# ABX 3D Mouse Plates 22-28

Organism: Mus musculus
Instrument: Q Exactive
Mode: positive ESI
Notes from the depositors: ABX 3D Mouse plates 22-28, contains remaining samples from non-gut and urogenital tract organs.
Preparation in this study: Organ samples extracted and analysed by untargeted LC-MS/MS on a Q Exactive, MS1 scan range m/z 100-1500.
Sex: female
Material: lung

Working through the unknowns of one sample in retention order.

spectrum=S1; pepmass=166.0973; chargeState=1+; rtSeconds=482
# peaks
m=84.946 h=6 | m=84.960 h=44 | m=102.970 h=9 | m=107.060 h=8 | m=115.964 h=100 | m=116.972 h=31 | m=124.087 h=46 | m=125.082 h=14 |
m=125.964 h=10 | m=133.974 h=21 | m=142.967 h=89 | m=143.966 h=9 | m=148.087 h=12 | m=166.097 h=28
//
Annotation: Likely formula C8H11N3O ([M+H]+, ion C8H12N3O+). Some main peaks are unassigned, so the spectrum may be mixed.

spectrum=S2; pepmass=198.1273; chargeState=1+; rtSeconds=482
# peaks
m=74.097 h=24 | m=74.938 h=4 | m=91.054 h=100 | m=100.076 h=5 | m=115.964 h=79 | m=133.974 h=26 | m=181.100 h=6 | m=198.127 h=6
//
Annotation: Ion formula C14H16N+; adduct and structure open.

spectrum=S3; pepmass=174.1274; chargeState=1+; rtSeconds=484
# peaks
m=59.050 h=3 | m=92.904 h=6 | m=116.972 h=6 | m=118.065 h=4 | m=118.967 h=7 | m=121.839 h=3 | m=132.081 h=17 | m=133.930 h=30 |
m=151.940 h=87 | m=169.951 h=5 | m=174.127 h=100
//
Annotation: Ion formula C12H16N+; adduct and structure open. This scan alone may not settle the call.

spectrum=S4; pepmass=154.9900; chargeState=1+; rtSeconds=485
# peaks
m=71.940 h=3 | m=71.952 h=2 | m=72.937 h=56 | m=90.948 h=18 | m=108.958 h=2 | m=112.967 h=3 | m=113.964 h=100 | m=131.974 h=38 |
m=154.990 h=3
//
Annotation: Reads as inorganic or metal-containing ion.

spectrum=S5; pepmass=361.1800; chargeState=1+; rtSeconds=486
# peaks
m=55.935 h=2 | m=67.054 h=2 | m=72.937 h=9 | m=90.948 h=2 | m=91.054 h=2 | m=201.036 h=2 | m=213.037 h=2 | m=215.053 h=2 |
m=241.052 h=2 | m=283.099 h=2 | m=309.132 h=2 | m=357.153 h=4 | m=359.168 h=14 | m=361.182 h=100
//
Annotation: Best ion formula, uncertain: C19H30NaO3S+. This ion alone may not settle the call.

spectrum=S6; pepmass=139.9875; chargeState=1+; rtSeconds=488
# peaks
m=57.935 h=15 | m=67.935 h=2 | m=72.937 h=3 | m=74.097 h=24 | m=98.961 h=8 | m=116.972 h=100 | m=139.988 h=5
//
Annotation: Likely nickel adduct ion: NiC4H6N2+.

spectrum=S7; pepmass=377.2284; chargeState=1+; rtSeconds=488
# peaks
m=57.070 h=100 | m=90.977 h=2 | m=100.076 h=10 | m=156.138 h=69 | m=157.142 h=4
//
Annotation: By mass alone: 156.138 C9H18NO+, 100.076 C5H10NO+, 57.070 C4H9+. Ranked ion formulas (unconfirmed): C17H33N2O7+ (69% of fragment height). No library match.

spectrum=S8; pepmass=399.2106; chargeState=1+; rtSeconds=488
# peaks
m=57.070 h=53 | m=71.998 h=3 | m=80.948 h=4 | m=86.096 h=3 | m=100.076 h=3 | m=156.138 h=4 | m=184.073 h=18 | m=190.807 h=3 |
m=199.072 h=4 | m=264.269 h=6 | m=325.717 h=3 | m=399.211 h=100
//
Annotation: By mass alone: 156.138 C9H18NO+, 100.076 C5H10NO+, 86.096 C5H12N+, 57.070 C4H9+. No formula scored well. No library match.

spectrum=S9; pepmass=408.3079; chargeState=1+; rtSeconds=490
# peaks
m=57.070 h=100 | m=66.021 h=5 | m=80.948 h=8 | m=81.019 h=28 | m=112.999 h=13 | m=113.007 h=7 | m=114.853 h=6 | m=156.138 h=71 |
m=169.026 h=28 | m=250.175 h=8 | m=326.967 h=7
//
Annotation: By mass alone: 156.138 C9H18NO+, 57.070 C4H9+. No formula scored well. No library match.

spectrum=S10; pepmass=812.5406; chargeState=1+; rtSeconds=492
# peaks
m=67.055 h=3 | m=71.085 h=2 | m=72.087 h=2 | m=86.096 h=48 (C5H12N+) | m=95.086 h=3 | m=120.038 h=2 | m=124.999 h=3 | m=146.982 h=39 (C2H5NaO4P+) |
m=184.073 h=100 | m=366.101 h=3 | m=385.165 h=3 | m=629.475 h=18 | m=753.462 h=4
//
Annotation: Best ion formula, uncertain: C42H80NNaO10P+.

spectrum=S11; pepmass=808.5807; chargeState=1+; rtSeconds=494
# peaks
m=86.092 h=6 | m=86.096 h=46 (C5H12N+) | m=95.085 h=10 (C7H11+) | m=146.981 h=100 (C2H5NaO4P+) | m=184.073 h=30 | m=225.743 h=6 | m=310.362 h=7 | m=400.105 h=7
//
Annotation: Likely formula C44H84NO8P ([M+Na]+, ion C44H84NNaO8P+).

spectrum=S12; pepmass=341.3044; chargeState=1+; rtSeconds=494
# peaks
m=57.034 h=10 (C3H5O+) | m=57.070 h=46 (C4H9+) | m=71.086 h=37 (C5H11+) | m=81.070 h=7 (C6H9+) | m=85.101 h=10 (C6H13+) | m=95.085 h=28 (C7H11+) | m=97.101 h=7 (C7H13+) | m=109.101 h=12 (C8H13+) |
m=185.057 h=5 | m=301.210 h=28 | m=341.304 h=100 (C21H41O3+ (precursor))
//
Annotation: Likely the lipid MG 18:0 (C21H42O4, [M+H-H2O]+).

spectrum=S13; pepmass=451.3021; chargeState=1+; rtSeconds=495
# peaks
m=90.977 h=8 | m=139.037 h=9 (C5H8NaO3+) | m=155.010 h=23 | m=183.041 h=11 | m=208.205 h=6 | m=225.210 h=6 | m=313.274 h=9 (C19H37O3+) | m=400.264 h=7 |
m=442.097 h=6 | m=442.531 h=7 | m=451.301 h=100 (C24H44NaO6+ (precursor))
//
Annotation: Likely formula C24H44O6 ([M+Na]+, ion C24H44NaO6+).
Chance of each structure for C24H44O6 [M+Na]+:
- Triheptanoin, CCCCCCC(=O)OCC(COC(=O)CCCCCC)OC(=O)CCCCCC, p=0.33
- Sorbitan monooleate, CCCCCCCCC=CCCCCCCCC(=O)OCC(O)C1OCC(O)C1O, p=0.06
- Stearolac, CCCCCCCCCCCCCCCCCC(=O)OC(C)C(=O)OC(C)C(=O)O, p=0.04
- other, p=0.57

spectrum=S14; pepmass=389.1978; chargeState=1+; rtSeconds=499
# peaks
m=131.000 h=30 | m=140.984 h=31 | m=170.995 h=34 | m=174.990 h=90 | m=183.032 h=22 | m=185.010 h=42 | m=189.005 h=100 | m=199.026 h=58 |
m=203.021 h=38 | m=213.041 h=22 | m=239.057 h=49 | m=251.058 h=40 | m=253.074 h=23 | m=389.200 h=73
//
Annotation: Reads as metal adduct ion.

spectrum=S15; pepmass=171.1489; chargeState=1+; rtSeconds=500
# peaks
m=55.055 h=8 (C4H7+) | m=69.070 h=11 (C5H9+) | m=72.045 h=50 (C3H6NO+ (loss of C6H13N)) | m=83.086 h=15 (C6H11+ (loss of C3H8N2O)) | m=89.071 h=84 (C3H9N2O+ (loss of C6H10)) | m=89.906 h=3 | m=89.939 h=2 | m=116.972 h=14 |
m=128.951 h=2 | m=130.966 h=4 | m=135.116 h=4 | m=148.977 h=13 | m=154.032 h=2 | m=171.149 h=100 (C9H19N2O+ (precursor))
//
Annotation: Tentatively 3-Cyclohexyl-1,1-dimethylurea, CN(C)C(=O)NC1CCCCC1 (C9H18N2O, [M+H]+).
Chance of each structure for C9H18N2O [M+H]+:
- 3-Cyclohexyl-1,1-dimethylurea, CN(C)C(=O)NC1CCCCC1, p=0.57
- other, p=0.43

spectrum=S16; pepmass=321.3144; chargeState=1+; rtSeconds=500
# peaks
m=55.055 h=36 (C4H7+) | m=56.912 h=17 | m=56.965 h=25 | m=57.070 h=29 (C4H9+) | m=67.054 h=20 (C5H7+) | m=69.070 h=41 (C5H9+) | m=81.070 h=31 (C6H9+) | m=83.086 h=97 (C6H11+) |
m=95.085 h=77 (C7H11+) | m=97.101 h=41 (C7H13+) | m=109.101 h=25 (C8H13+) | m=184.888 h=92 | m=305.252 h=22 | m=321.314 h=100 (C22H41O+ (precursor))
//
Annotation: Best ion formula, uncertain: C22H41O+. This scan alone may not settle the call.

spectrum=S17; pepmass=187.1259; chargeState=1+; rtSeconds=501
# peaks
m=53.973 h=6 | m=73.918 h=6 | m=83.086 h=13 (C6H11+) | m=88.022 h=100 (C3H6NS+ (loss of C6H13N)) | m=122.964 h=10 | m=145.981 h=8 | m=187.125 h=36 (C9H19N2S+ (precursor))
//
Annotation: Tentatively 3-cyclohexyl-1,1-dimethylthiourea, CN(C)C(=S)NC1CCCCC1 (C9H18N2S, [M+H]+).
Chance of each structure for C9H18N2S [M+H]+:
- 3-cyclohexyl-1,1-dimethylthiourea, CN(C)C(=S)NC1CCCCC1, p=0.61
- other, p=0.39

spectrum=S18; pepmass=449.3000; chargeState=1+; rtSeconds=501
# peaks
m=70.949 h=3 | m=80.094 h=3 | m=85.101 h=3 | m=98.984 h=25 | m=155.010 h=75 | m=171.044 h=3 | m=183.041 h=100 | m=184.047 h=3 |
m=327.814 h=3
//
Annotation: Ranked ion formulas (unconfirmed): C23H46O6P+ (80% of fragment height). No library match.

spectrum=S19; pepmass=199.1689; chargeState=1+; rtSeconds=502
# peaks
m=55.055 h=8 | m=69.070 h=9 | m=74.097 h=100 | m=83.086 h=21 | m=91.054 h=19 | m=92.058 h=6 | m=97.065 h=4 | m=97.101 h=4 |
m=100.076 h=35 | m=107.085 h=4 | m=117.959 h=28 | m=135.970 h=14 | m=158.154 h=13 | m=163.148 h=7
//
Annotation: Likely formula C12H22O2 ([M+H]+, ion C12H23O2+). Some main peaks are unassigned, so the spectrum may be mixed.

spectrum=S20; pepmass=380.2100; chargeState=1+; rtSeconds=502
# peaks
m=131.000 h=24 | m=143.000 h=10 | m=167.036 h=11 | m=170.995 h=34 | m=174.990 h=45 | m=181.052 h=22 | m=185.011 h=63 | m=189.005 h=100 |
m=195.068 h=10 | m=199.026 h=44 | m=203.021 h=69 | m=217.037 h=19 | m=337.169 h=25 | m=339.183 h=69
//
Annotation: Reads as metal adduct ion.

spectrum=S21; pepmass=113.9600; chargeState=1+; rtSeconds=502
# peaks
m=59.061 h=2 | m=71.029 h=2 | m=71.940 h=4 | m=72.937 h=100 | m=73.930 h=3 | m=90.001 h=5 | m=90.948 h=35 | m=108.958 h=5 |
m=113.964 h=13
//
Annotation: Reads as inorganic or metal-containing ion.

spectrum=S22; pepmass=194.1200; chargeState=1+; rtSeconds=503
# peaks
m=58.066 h=16 (C3H8N+) | m=107.049 h=3 (C7H7O+ (loss of C4H9NO)) | m=111.968 h=1 | m=135.044 h=53 (C8H7O2+ (loss of C3H9N)) | m=136.048 h=3 | m=148.977 h=3 | m=194.117 h=100 (C11H16NO2+ (precursor))
//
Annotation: Likely formula C11H15NO2 ([M+H]+, ion C11H16NO2+).
Chance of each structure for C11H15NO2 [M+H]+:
- Butyl 4-aminobenzoate, CCCCOC(=O)c1ccc(N)cc1, p=0.36
- pentyl pyridine-4-carboxylate, CCCCCOC(=O)c1ccncc1, p=0.04
- other, p=0.60

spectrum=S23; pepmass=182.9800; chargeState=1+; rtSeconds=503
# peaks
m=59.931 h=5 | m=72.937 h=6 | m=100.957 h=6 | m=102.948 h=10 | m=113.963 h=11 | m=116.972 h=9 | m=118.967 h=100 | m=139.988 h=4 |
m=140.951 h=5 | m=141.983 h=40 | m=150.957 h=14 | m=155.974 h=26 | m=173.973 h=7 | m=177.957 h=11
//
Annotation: Reads as inorganic or metal-containing ion.

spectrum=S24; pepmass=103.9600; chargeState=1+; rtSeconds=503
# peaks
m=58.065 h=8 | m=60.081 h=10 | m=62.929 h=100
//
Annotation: Reads as inorganic or metal-containing ion. This scan alone may not settle the call.

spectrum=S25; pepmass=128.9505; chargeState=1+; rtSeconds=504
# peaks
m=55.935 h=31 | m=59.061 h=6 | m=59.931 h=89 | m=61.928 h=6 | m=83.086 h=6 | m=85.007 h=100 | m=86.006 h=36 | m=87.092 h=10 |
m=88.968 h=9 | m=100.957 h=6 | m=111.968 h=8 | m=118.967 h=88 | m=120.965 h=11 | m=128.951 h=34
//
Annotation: Reads as inorganic or metal-containing ion.

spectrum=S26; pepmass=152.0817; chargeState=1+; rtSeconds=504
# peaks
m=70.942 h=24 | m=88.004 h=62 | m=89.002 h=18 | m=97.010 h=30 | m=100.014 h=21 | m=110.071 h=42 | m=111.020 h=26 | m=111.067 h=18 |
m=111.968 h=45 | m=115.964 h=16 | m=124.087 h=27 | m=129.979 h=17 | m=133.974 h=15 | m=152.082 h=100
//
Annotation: Best ion formula, uncertain: C7H10N3O+.

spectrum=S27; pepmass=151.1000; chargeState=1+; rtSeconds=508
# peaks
m=83.061 h=24 (C4H7N2+ (loss of C3H4N2)) | m=87.004 h=11 | m=88.004 h=100 | m=97.009 h=32 | m=109.076 h=45 (C6H9N2+ (loss of CH2N2)) | m=110.060 h=13 | m=110.071 h=36 (C5H8N3+ (loss of C2H3N)) | m=110.084 h=13 |
m=111.020 h=23 | m=124.087 h=20 (C6H10N3+ (loss of HCN)) | m=133.076 h=20 | m=134.071 h=47 (C7H8N3+ (loss of NH3)) | m=146.974 h=13 | m=151.098 h=60 (C7H11N4+ (precursor))
//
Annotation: Best ion formula, uncertain: C7H11N4+.

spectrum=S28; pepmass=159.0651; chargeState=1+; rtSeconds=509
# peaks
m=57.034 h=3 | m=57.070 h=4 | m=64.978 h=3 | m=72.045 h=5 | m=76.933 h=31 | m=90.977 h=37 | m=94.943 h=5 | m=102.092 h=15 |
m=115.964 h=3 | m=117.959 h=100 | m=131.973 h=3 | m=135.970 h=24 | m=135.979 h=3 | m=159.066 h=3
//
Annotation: Reads as inorganic or metal-containing ion.

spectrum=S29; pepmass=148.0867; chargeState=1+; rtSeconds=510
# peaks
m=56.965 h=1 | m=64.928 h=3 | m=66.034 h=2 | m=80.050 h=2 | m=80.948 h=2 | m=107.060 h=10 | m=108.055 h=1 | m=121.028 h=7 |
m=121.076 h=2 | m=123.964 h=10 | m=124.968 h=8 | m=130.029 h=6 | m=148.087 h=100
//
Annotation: Best ion formula, uncertain: C8H10N3+.
